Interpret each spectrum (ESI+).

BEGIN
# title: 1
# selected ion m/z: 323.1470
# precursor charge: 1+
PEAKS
* mz[323.147]=1000 (C15H24NaO6+ (precursor))
* mz[265.105]=261
* mz[235.131]=142 (C12H20NaO3+)
* mz[123.042]=55 (C5H8NaO2+)
* mz[209.078]=48 (C9H14NaO4+)
* mz[282.279]=43
* mz[177.089]=42 (C9H14NaO2+)
* mz[193.084]=39 (C9H14NaO3+)
* mz[191.068]=23 (C9H12NaO3+)
* mz[277.141]=21 (C14H22NaO4+)
* mz[219.100]=19 (C11H16NaO3+)
* mz[263.125]=18 (C13H20NaO4+)
* mz[137.058]=16 (C6H10NaO2+)
* mz[237.111]=15
* mz[179.068]=15 (C8H12NaO3+)
* mz[223.095]=14
* mz[305.136]=11 (C15H22NaO5+)
* mz[249.110]=11
* mz[95.085]=10
* mz[247.094]=9
* mz[121.101]=9
* mz[83.086]=9
* mz[109.101]=9
* mz[121.063]=8
* mz[123.117]=8
* mz[205.083]=8
END
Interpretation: C15H24NaO6+; most likely C15H24O6 as [M+Na]+. No structure assigned. Confidence 0.88. tR 347 s.

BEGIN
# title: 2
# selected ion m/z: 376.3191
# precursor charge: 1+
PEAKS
* mz[376.319]=1000 (C22H43NNaO2+ (precursor))
* mz[100.112]=258 (C6H14N+)
* mz[97.065]=57 (C6H9O+)
* mz[277.216]=45 (C16H30NaO2+)
* mz[99.044]=40 (C5H7O2+)
* mz[302.187]=39
* mz[123.080]=37 (C8H11O+)
* mz[113.060]=36 (C6H9O2+)
* mz[83.086]=34 (C6H11+)
* mz[95.086]=26 (C7H11+)
* mz[137.096]=25 (C9H13O+)
* mz[293.186]=24
* mz[81.070]=22 (C6H9+)
* mz[179.143]=21 (C12H19O+)
* mz[109.065]=21 (C7H9O+)
* mz[101.060]=21 (C5H9O2+)
* mz[109.101]=21 (C8H13+)
* mz[115.075]=20 (C6H11O2+)
* mz[121.101]=19 (C9H13+)
* mz[209.129]=18
* mz[111.080]=18 (C7H11O+)
* mz[93.070]=15 (C7H9+)
* mz[107.049]=15 (C7H7O+)
* mz[107.085]=14 (C8H11+)
* mz[169.086]=14
* mz[99.080]=13 (C6H11O+)
* mz[111.044]=13 (C6H7O2+)
* mz[157.086]=13
END
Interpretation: Best ion formula, uncertain: C22H43NNaO2+. This ion alone may not settle the call. Confidence 0.71. tR 347 s.

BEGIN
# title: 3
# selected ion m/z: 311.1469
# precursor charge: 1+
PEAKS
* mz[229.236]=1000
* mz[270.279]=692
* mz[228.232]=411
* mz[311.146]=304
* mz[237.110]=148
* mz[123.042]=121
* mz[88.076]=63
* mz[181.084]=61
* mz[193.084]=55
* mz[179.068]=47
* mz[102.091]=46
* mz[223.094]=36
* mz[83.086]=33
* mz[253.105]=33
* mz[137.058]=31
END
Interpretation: Best ion formula, uncertain: C14H24NaO6+. This scan alone may not settle the call. Some main peaks are unassigned, so the spectrum may be mixed. tR 347 s.

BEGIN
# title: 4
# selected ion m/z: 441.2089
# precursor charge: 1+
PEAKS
* mz[123.042]=1000 (C5H8NaO2+)
* mz[237.110]=449
* mz[441.203]=439
* mz[137.057]=358 (C6H10NaO2+)
* mz[251.126]=324
* mz[311.147]=239
* mz[193.084]=215 (C9H14NaO3+)
* mz[179.068]=205 (C8H12NaO3+)
* mz[181.084]=196 (C8H14NaO3+)
* mz[253.104]=186 (C11H18NaO5+)
* mz[197.079]=174 (C8H14NaO4+)
* mz[195.099]=146 (C9H16NaO3+)
* mz[209.079]=140 (C9H14NaO4+)
* mz[235.130]=134 (C12H20NaO3+)
* mz[293.136]=131 (C14H22NaO5+)
* mz[121.062]=127 (C6H10NaO+)
* mz[223.094]=115 (C10H16NaO4+)
* mz[267.120]=107 (C12H20NaO5+)
* mz[367.173]=93
* mz[295.152]=80 (C14H24NaO5+)
* mz[279.120]=75 (C13H20NaO5+)
* mz[125.021]=68 (C4H6NaO3+)
* mz[177.089]=68 (C9H14NaO2+)
* mz[153.052]=66 (C6H10NaO3+)
* mz[221.116]=64
* mz[211.095]=61 (C9H16NaO4+)
* mz[253.142]=57
* mz[235.094]=57 (C11H16NaO4+)
END
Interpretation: C20H34NaO9+; most likely C20H34O9 as [M+Na]+. No structure assigned. Confidence 0.88. tR 348 s.

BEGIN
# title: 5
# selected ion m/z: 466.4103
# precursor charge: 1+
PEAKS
* mz[85.101]=1000 (C6H13+)
* mz[89.060]=629
* mz[103.075]=450 (C5H11O2+)
* mz[449.384]=212 (C25H53O6+)
* mz[147.102]=212 (C7H15O3+)
* mz[271.263]=185
* mz[227.237]=178 (C15H31O+)
* mz[99.117]=147 (C7H15+)
* mz[97.101]=127 (C7H13+)
* mz[285.279]=123
* mz[87.081]=106 (C5H11O+)
* mz[117.091]=106 (C6H13O2+)
* mz[113.133]=101 (C8H17+)
* mz[169.195]=101 (C12H25+)
* mz[133.086]=93
* mz[97.065]=91 (C6H9O+)
* mz[131.107]=89 (C7H15O2+)
* mz[101.060]=84 (C5H9O2+)
* mz[205.144]=82 (C10H21O4+)
* mz[111.117]=82 (C8H15+)
* mz[223.154]=69 (C10H23O5+)
* mz[83.086]=68 (C6H11+)
* mz[87.044]=59 (C4H7O2+)
* mz[95.086]=56 (C7H11+)
* mz[161.117]=48 (C8H17O3+)
* mz[406.338]=47
* mz[239.149]=45 (C10H23O6+)
* mz[123.080]=43 (C8H11O+)
END
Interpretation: C25H56NO6+; most likely C25H52O6 as [M+NH4]+. No structure assigned. Confidence 0.88. tR 348 s.
Candidates for C25H52O6 [M+NH4]+, with the chance of each: CCCCCCCCCCCCOCC(C)OCC(C)OCC(C)OCCOCCO 0.14; none of these 0.86

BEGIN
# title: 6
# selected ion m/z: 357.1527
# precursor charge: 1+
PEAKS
* mz[209.079]=1000 (C9H14NaO4+)
* mz[123.042]=598 (C5H8NaO2+)
* mz[357.152]=559 (C15H26NaO8+ (precursor))
* mz[137.057]=413 (C6H10NaO2+)
* mz[197.078]=341 (C8H14NaO4+)
* mz[283.116]=250
* mz[265.105]=130
* mz[251.088]=80 (C11H16NaO5+)
* mz[223.095]=80
* mz[237.110]=52 (C11H18NaO4+)
* mz[339.269]=47
* mz[121.063]=43 (C6H10NaO+)
* mz[179.068]=42 (C8H12NaO3+)
* mz[181.084]=39
* mz[339.345]=38
* mz[183.063]=37
* mz[211.094]=35
* mz[253.105]=33
* mz[207.099]=33
* mz[271.115]=32
* mz[197.115]=31
* mz[213.109]=30
END
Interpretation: C15H26NaO8+; most likely C15H26O8 as [M+Na]+. No structure assigned. Confidence 0.84. tR 349 s.

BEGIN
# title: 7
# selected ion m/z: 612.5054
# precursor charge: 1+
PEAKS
* mz[85.101]=1000 (C6H13+)
* mz[89.060]=926
* mz[103.075]=818 (C5H11O2+)
* mz[271.263]=474 (C17H35O2+)
* mz[133.086]=346
* mz[147.102]=286 (C7H15O3+)
* mz[87.081]=231 (C5H11O+)
* mz[227.237]=212 (C15H31O+)
* mz[131.107]=176 (C7H15O2+)
* mz[97.101]=161 (C7H13+)
* mz[99.117]=153 (C7H15+)
* mz[101.060]=129 (C5H9O2+)
* mz[191.128]=124 (C9H19O4+)
* mz[169.195]=123 (C12H25+)
* mz[117.091]=118 (C6H13O2+)
* mz[111.117]=115 (C8H15+)
* mz[113.133]=108 (C8H17+)
* mz[285.279]=108 (C18H37O2+)
* mz[123.042]=103
* mz[83.086]=93 (C6H11+)
* mz[595.479]=86 (C32H67O9+)
* mz[109.101]=85 (C8H13+)
* mz[329.305]=80 (C20H41O3+)
* mz[87.044]=75 (C4H7O2+)
* mz[123.080]=74 (C8H11O+)
* mz[257.247]=72 (C16H33O2+)
* mz[123.117]=62 (C9H15+)
* mz[315.290]=60 (C19H39O3+)
END
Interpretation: Best ion formula, uncertain: C32H70NO9+. Confidence 0.75. tR 350 s.
Candidates for C32H66O9 [M+NH4]+, with the chance of each: CCCCCCCCCCCCOCC(C)OCC(C)OCC(C)OCC(C)OCCOCCOCCOCCO 0.10; none of these 0.90

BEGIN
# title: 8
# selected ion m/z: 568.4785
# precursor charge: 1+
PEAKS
* mz[85.101]=1000 (C6H13+)
* mz[103.075]=706 (C5H11O2+)
* mz[89.060]=662
* mz[271.263]=358 (C17H35O2+)
* mz[147.102]=202 (C7H15O3+)
* mz[87.081]=177 (C5H11O+)
* mz[133.086]=156
* mz[227.237]=153 (C15H31O+)
* mz[131.107]=144 (C7H15O2+)
* mz[97.101]=144 (C7H13+)
* mz[99.117]=134 (C7H15+)
* mz[101.060]=131 (C5H9O2+)
* mz[111.117]=114 (C8H15+)
* mz[169.196]=98 (C12H25+)
* mz[117.091]=92 (C6H13O2+)
* mz[113.133]=90 (C8H17+)
* mz[315.288]=87
* mz[205.143]=81 (C10H21O4+)
* mz[83.086]=78 (C6H11+)
* mz[329.304]=73
* mz[87.044]=71 (C4H7O2+)
* mz[191.128]=68 (C9H19O4+)
* mz[145.123]=63 (C8H17O2+)
* mz[551.453]=62 (C30H63O8+)
* mz[285.279]=56 (C18H37O2+)
* mz[123.042]=53
* mz[161.117]=51 (C8H17O3+)
* mz[127.148]=45 (C9H19+)
END
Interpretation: [M+NH4]+ of C30H62O8; a weak lead is CCCCCCCCCCCCCCOCC(C)OCC(C)OCCOCCOCCOCCOCCO or something close to it. Class: Organooxygen compounds. Confidence 0.50. tR 351 s.

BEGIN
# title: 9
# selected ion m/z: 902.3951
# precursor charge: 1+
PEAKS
* mz[119.086]=1000 (C9H11+ from *C(C)(C)c1ccccc1)
* mz[91.054]=424 (C7H7+)
* mz[885.367]=328 (C53H59O8P2+)
* mz[767.289]=139 (C44H49O8P2+)
* mz[689.243]=102 (C38H43O8P2+)
* mz[649.213]=86
* mz[807.322]=85 (C47H53O8P2+)
* mz[83.049]=67 (C5H7O+)
* mz[377.055]=62
* mz[571.166]=60
* mz[729.274]=32
END
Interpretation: [M+NH4]+ of C53H58O8P2, probably CC(C)(c1ccccc1)c1ccc(OP2(=O)OCC3(CO2)COP(=O)(Oc2ccc(C(C)(C)c4ccccc4)cc2C(C)(C)c2ccccc2)OC3)c(C(C)(C)c2ccccc2)c1. Confidence 0.72. tR 351 s.

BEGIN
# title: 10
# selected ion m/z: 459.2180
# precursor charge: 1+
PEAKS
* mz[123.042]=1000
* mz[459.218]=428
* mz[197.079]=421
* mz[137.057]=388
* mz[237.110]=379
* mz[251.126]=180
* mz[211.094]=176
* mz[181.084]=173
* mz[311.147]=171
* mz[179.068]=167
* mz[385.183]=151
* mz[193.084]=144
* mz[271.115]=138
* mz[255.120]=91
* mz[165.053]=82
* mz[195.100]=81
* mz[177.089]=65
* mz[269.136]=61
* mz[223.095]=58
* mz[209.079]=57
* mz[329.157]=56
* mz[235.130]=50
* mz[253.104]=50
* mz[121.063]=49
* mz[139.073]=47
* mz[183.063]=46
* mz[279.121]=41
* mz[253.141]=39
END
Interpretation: Likely magnesium adduct ion: MgC16H38N3O8Cl+. Confidence 0.57. tR 351 s.

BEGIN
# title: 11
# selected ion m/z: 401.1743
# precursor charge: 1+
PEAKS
* mz[123.042]=1000 (C5H8NaO2+)
* mz[137.057]=458 (C6H10NaO2+)
* mz[197.079]=427 (C8H14NaO4+)
* mz[401.172]=265
* mz[211.095]=201
* mz[271.116]=181
* mz[253.104]=164 (C11H18NaO5+)
* mz[327.142]=140
* mz[179.068]=130 (C8H12NaO3+)
* mz[237.110]=112 (C11H18NaO4+)
* mz[181.084]=94 (C8H14NaO3+)
* mz[125.021]=91 (C4H6NaO3+)
* mz[165.052]=82 (C7H10NaO3+)
* mz[195.100]=81 (C9H16NaO3+)
* mz[121.062]=63 (C6H10NaO+)
* mz[193.083]=61 (C9H14NaO3+)
* mz[139.073]=60 (C6H12NaO2+)
* mz[295.152]=52
* mz[109.102]=48 (C8H13+)
* mz[312.297]=48
* mz[223.094]=47 (C10H16NaO4+)
* mz[209.078]=46 (C9H14NaO4+)
* mz[239.089]=43 (C10H16NaO5+)
* mz[151.073]=43 (C7H12NaO2+)
* mz[213.111]=43
* mz[97.065]=40
* mz[183.063]=38
* mz[327.177]=38
END
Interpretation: C17H30NaO9+; most likely C17H30O9 as [M+Na]+. No structure assigned. Confidence 0.87. tR 351 s.

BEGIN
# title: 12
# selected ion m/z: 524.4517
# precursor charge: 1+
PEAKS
* mz[85.101]=1000 (C6H13+)
* mz[103.075]=679 (C5H11O2+)
* mz[89.060]=433
* mz[271.263]=395 (C17H35O2+)
* mz[87.081]=196 (C5H11O+)
* mz[147.102]=171 (C7H15O3+)
* mz[99.117]=131 (C7H15+)
* mz[227.237]=126 (C15H31O+)
* mz[97.101]=124 (C7H13+)
* mz[131.107]=116 (C7H15O2+)
* mz[101.060]=111 (C5H9O2+)
* mz[111.117]=99 (C8H15+)
* mz[169.195]=98 (C12H25+)
* mz[285.279]=94 (C18H37O2+)
* mz[507.426]=93 (C28H59O7+)
* mz[117.091]=87 (C6H13O2+)
* mz[161.117]=85 (C8H17O3+)
* mz[315.289]=82
* mz[113.132]=73 (C8H17+)
* mz[205.143]=69 (C10H21O4+)
* mz[83.086]=67 (C6H11+)
* mz[145.122]=63 (C8H17O2+)
* mz[127.148]=57 (C9H19+)
* mz[329.306]=56
* mz[87.044]=45 (C4H7O2+)
* mz[257.248]=42 (C16H33O2+)
* mz[97.065]=41 (C6H9O+)
* mz[447.348]=37
END
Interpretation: [M+NH4]+ of C28H58O7; a weak lead is CCCCCCCCCCCCOCC(C)OCC(C)OCC(C)OCC(C)OCCOCCO or something close to it. Class: Organooxygen compounds. Confidence 0.51. tR 352 s.
Candidates for C28H58O7 [M+NH4]+, with the chance of each: CCCCCCCCCCCCOCC(C)OCC(C)OCC(C)OCC(C)OCCOCCO 0.27; none of these 0.73

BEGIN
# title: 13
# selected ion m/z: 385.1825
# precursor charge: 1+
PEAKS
* mz[123.042]=1000 (C5H8NaO2+)
* mz[385.184]=830 (C17H30NaO8+ (precursor))
* mz[237.110]=816 (C11H18NaO4+)
* mz[137.057]=581 (C6H10NaO2+)
* mz[197.079]=507 (C8H14NaO4+)
* mz[311.147]=395
* mz[193.084]=237 (C9H14NaO3+)
* mz[179.068]=176 (C8H12NaO3+)
* mz[181.084]=160 (C8H14NaO3+)
* mz[255.120]=143 (C11H20NaO5+)
* mz[368.335]=139
* mz[209.079]=117 (C9H14NaO4+)
* mz[223.095]=109 (C10H16NaO4+)
* mz[251.126]=107
* mz[195.100]=94
* mz[211.094]=91 (C9H16NaO4+)
* mz[279.121]=82
* mz[121.063]=81 (C6H10NaO+)
* mz[125.021]=79 (C4H6NaO3+)
* mz[183.063]=78 (C7H12NaO4+)
* mz[293.136]=76
* mz[225.073]=76 (C9H14NaO5+)
* mz[123.080]=71 (C8H11O+)
* mz[179.105]=71 (C9H16NaO2+)
* mz[177.089]=70 (C9H14NaO2+)
* mz[95.086]=69 (C7H11+)
* mz[97.065]=60 (C6H9O+)
* mz[197.115]=55 (C9H18NaO3+)
END
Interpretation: Best ion formula, uncertain: C17H30NaO8+. Confidence 0.62. tR 352 s.

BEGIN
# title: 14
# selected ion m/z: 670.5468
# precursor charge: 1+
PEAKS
* mz[85.101]=1000 (C6H13+)
* mz[89.060]=887
* mz[103.075]=767 (C5H11O2+)
* mz[271.263]=511 (C17H35O2+)
* mz[87.080]=229 (C5H11O+)
* mz[147.102]=201 (C7H15O3+)
* mz[97.101]=197 (C7H13+)
* mz[131.107]=185 (C7H15O2+)
* mz[133.086]=147
* mz[315.290]=139 (C19H39O3+)
* mz[111.117]=138 (C8H15+)
* mz[99.117]=134 (C7H15+)
* mz[101.060]=131 (C5H9O2+)
* mz[227.237]=128 (C15H31O+)
* mz[169.195]=121 (C12H25+)
* mz[257.247]=113 (C16H33O2+)
* mz[113.133]=105 (C8H17+)
* mz[87.044]=86 (C4H7O2+)
* mz[83.086]=84 (C6H11+)
* mz[329.305]=68 (C20H41O3+)
* mz[191.128]=68 (C9H19O4+)
* mz[145.122]=61 (C8H17O2+)
* mz[213.221]=59 (C14H29O+)
* mz[205.143]=59 (C10H21O4+)
* mz[161.117]=57 (C8H17O3+)
* mz[189.149]=49 (C10H21O3+)
* mz[127.148]=45 (C9H19+)
* mz[95.086]=41 (C7H11+)
END
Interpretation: [M+NH4]+ of C35H72O10; a weak lead is CCCCCCCCCCCCOCC(C)OCC(C)OCC(C)OCC(C)OCC(C)OCCOCCOCCOCCO or something close to it. Class: Organooxygen compounds. Confidence 0.52. tR 353 s.

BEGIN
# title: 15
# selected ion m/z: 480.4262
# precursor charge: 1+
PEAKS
* mz[85.101]=1000 (C6H13+)
* mz[103.075]=529 (C5H11O2+)
* mz[227.237]=173 (C15H31O+)
* mz[117.091]=164 (C6H13O2+)
* mz[271.263]=162
* mz[99.117]=140 (C7H15+)
* mz[89.060]=132
* mz[285.279]=130
* mz[463.400]=127 (C26H55O6+)
* mz[161.117]=123 (C8H17O3+)
* mz[87.081]=119 (C5H11O+)
* mz[97.101]=94 (C7H13+)
* mz[113.133]=90 (C8H17+)
* mz[169.195]=89 (C12H25+)
* mz[101.060]=67 (C5H9O2+)
* mz[111.117]=65 (C8H15+)
* mz[83.086]=54 (C6H11+)
* mz[329.305]=45
* mz[145.123]=44 (C8H17O2+)
* mz[133.086]=40
* mz[219.159]=38
* mz[127.148]=36
* mz[237.170]=36
* mz[447.349]=33
END
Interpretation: C26H58NO6+; most likely C26H54O6 as [M+NH4]+. No structure assigned. Class: Organooxygen compounds. Confidence 0.86. tR 354 s.
Candidates for C26H54O6 [M+NH4]+, with the chance of each: CCCCCCCCCCCCOCCOCC(C)OCC(C)OCC(C)OCC(C)O (in silico) 0.10; none of these 0.90

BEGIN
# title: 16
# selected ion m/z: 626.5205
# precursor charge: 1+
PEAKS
* mz[85.101]=1000 (C6H13+)
* mz[103.075]=780 (C5H11O2+)
* mz[89.060]=600
* mz[271.263]=538 (C17H35O2+)
* mz[87.081]=199 (C5H11O+)
* mz[147.102]=188 (C7H15O3+)
* mz[131.107]=152 (C7H15O2+)
* mz[97.101]=149 (C7H13+)
* mz[227.237]=149 (C15H31O+)
* mz[99.117]=134 (C7H15+)
* mz[111.117]=130 (C8H15+)
* mz[169.195]=118 (C12H25+)
* mz[101.060]=113 (C5H9O2+)
* mz[315.290]=98 (C19H39O3+)
* mz[257.248]=87 (C16H33O2+)
* mz[205.143]=86 (C10H21O4+)
* mz[161.118]=82 (C8H17O3+)
* mz[113.133]=80 (C8H17+)
* mz[133.086]=73
* mz[145.122]=70 (C8H17O2+)
* mz[329.305]=69 (C20H41O3+)
* mz[285.278]=63 (C18H37O2+)
* mz[117.091]=61 (C6H13O2+)
* mz[83.086]=59 (C6H11+)
* mz[213.221]=58 (C14H29O+)
* mz[87.044]=57 (C4H7O2+)
* mz[191.128]=41 (C9H19O4+)
* mz[127.148]=39
END
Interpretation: [M+NH4]+ of C33H68O9; a weak lead is CCCCCCCCCCCCOCC(C)OCC(C)OCC(C)OCC(C)OCC(C)OCCOCCOCCO or something close to it. Class: Organooxygen compounds. Confidence 0.52. tR 355 s.
Candidates for C33H68O9 [M+NH4]+, with the chance of each: CCCCCCCCCCCCOCC(C)OCC(C)OCC(C)OCC(C)OCC(C)OCCOCCOCCO 0.27; none of these 0.73

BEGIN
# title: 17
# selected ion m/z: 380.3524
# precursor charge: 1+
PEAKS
* mz[100.112]=1000 (C6H14N+)
* mz[380.353]=377 (C24H46NO2+ (precursor))
* mz[83.086]=234 (C6H11+)
* mz[284.295]=209 (C18H38NO+)
* mz[97.101]=150 (C7H13+)
* mz[95.086]=140 (C7H11+)
* mz[281.248]=129 (C18H33O2+)
* mz[97.065]=120 (C6H9O+)
* mz[81.070]=109 (C6H9+)
* mz[245.227]=106
* mz[109.101]=100 (C8H13+)
* mz[99.044]=80 (C5H7O2+)
* mz[123.081]=67 (C8H11O+)
* mz[113.060]=64 (C6H9O2+)
* mz[263.237]=63 (C18H31O+)
* mz[133.101]=57 (C10H13+)
* mz[119.085]=56 (C9H11+)
* mz[123.117]=56 (C9H15+)
* mz[151.112]=55 (C10H15O+)
* mz[147.117]=51 (C11H15+)
* mz[121.101]=50 (C9H13+)
* mz[111.081]=49 (C7H11O+)
* mz[85.065]=49 (C5H9O+)
* mz[111.117]=44 (C8H15+)
* mz[137.096]=43 (C9H13O+)
* mz[107.086]=42 (C8H11+)
* mz[101.060]=41 (C5H9O2+)
* mz[161.133]=41 (C12H17+)
END
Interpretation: C24H46NO2+; most likely C24H45NO2 as [M+H]+. No structure assigned. Confidence 0.85. tR 356 s.

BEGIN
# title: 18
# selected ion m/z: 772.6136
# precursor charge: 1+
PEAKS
* mz[89.060]=1000 (C4H9O2+)
* mz[85.101]=927 (C6H13+)
* mz[103.075]=741 (C5H11O2+)
* mz[271.263]=492 (C17H35O2+)
* mz[131.107]=281 (C7H15O2+)
* mz[147.102]=208 (C7H15O3+)
* mz[87.081]=206 (C5H11O+)
* mz[133.086]=194 (C6H13O3+)
* mz[97.101]=175 (C7H13+)
* mz[315.290]=170 (C19H39O3+)
* mz[99.117]=155 (C7H15+)
* mz[111.117]=141 (C8H15+)
* mz[101.060]=134 (C5H9O2+)
* mz[257.248]=121 (C16H33O2+)
* mz[87.044]=106 (C4H7O2+)
* mz[227.237]=92 (C15H31O+)
* mz[169.195]=92 (C12H25+)
* mz[191.128]=87 (C9H19O4+)
* mz[117.091]=82 (C6H13O2+)
* mz[83.086]=78 (C6H11+)
* mz[213.222]=67 (C14H29O+)
* mz[113.132]=66 (C8H17+)
* mz[447.348]=59
* mz[161.117]=58 (C8H17O3+)
* mz[175.133]=57 (C9H19O3+)
* mz[205.144]=52 (C10H21O4+)
* mz[772.608]=51 (C40H86NO12+ (precursor))
* mz[249.172]=44 (C12H25O5+)
END
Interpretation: Best ion formula, uncertain: C40H86NO12+. Confidence 0.67. tR 356 s.
Candidates for C40H82O12 [M+NH4]+, with the chance of each: CCCCCCCCCCCCOCC(C)OCC(C)OCC(C)OCC(C)OCC(C)OCC(C)OCCOCCOCCOCCOCCO 0.22; none of these 0.78

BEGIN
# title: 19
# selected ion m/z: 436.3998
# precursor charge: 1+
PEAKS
* mz[85.101]=1000 (C6H13+)
* mz[117.091]=292 (C6H13O2+)
* mz[419.373]=174 (C24H51O5+)
* mz[285.279]=161
* mz[227.237]=138 (C15H31O+)
* mz[99.117]=137 (C7H15+)
* mz[436.394]=137
* mz[89.060]=111
* mz[113.133]=75 (C8H17+)
* mz[111.117]=72 (C8H15+)
* mz[97.101]=69 (C7H13+)
* mz[103.075]=66 (C5H11O2+)
* mz[169.195]=58 (C12H25+)
* mz[97.065]=52 (C6H9O+)
* mz[99.044]=47 (C5H7O2+)
* mz[83.086]=39
* mz[127.148]=37
* mz[175.133]=34
END
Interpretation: [M+NH4]+ of C24H50O5; a weak lead is 2-[2-[2-(2-hexadecoxyethoxy)ethoxy]ethoxy]ethanol, CCCCCCCCCCCCCCCCOCCOCCOCCOCCO or something close to it. Class: Organooxygen compounds. Confidence 0.52. tR 356 s.
Candidates for C24H50O5 [M+NH4]+, with the chance of each: 2-[2-[2-(2-hexadecoxyethoxy)ethoxy]ethoxy]ethanol, CCCCCCCCCCCCCCCCOCCOCCOCCOCCO 0.43; CCCCCCCCCCCCOCC(C)OCC(C)OCC(C)OCC(C)O 0.08; CCCCCCCCCCCCCCCOCC(C)OCCOCCOCCO (in silico) 0.03; none of these 0.46

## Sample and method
Organism or sample type: Marinobacter
Mass spectrometer: Q Exactive
Preparation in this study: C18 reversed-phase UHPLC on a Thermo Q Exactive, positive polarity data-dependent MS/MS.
Data set: Bacterial inhibitory zone exp 20190118
Accession: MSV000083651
